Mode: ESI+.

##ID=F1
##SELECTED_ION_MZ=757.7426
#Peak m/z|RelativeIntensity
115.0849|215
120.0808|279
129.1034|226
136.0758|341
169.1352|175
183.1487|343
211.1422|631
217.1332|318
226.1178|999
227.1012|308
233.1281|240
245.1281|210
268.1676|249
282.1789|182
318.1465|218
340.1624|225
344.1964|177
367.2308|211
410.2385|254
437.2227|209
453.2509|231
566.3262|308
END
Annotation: Small ions: 136.0758 C8H10NO+, 120.0808 C8H10N+. No confident formula. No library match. Retention 4.7 min.

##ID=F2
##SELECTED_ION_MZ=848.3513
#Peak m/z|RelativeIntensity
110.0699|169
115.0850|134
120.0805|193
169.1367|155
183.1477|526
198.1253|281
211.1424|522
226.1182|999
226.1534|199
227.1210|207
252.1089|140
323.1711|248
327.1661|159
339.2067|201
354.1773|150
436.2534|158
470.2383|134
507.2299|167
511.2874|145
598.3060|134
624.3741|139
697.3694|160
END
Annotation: Small ions: 120.0805 C8H10N+. No confident formula. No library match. Retention 5.0 min.

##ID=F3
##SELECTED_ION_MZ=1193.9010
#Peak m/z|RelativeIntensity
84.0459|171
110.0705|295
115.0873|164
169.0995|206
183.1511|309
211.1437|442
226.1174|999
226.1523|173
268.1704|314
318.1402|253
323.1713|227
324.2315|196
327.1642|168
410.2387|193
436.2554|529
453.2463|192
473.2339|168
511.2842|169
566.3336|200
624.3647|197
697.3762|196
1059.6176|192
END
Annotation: Small ions: 115.0873 C5H11N2O+, 110.0705 C5H8N3+. No confident formula. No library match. Retention 5.0 min.

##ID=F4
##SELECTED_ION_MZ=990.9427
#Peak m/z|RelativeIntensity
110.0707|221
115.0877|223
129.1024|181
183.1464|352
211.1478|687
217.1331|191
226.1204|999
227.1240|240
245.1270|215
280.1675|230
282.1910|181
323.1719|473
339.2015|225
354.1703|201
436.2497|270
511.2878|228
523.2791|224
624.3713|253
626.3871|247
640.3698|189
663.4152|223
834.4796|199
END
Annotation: Ion formula probably C63H124NO6+. Retention 5.5 min.

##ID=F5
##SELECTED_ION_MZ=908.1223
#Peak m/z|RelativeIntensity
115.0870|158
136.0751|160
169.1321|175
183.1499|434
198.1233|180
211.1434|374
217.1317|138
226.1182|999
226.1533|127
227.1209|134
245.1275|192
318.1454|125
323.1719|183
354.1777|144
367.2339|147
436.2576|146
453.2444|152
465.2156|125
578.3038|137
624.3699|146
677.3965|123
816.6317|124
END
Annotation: Small ions: 115.0870 C5H11N2O+. No confident formula. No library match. Retention 5.0 min.

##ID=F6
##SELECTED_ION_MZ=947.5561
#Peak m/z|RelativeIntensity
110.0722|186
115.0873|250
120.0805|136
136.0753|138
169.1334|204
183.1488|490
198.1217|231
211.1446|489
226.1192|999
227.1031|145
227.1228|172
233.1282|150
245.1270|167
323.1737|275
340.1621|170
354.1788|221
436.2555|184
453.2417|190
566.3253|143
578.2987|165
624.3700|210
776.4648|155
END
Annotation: Small ions: 120.0805 C8H10N+, 115.0873 C5H11N2O+. No confident formula. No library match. Retention 5.1 min.

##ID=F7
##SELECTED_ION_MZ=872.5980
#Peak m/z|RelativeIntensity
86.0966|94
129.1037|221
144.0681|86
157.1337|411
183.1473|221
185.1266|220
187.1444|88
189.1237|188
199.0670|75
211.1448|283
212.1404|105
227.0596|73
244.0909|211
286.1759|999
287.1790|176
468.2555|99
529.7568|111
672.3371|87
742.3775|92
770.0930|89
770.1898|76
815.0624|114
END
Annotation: Small ions: 157.1337 C8H17N2O+, 86.0966 C5H12N+. No confident formula. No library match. Retention 3.7 min.

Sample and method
Sample origin: Homo sapiens
Acquired on: maXis
Clinical group: healthy
Material: breast milk
Method: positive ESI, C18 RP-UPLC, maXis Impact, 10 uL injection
Extract: methanol-water (4:1)
Tags: breast milk, GNPS, SEED CMI
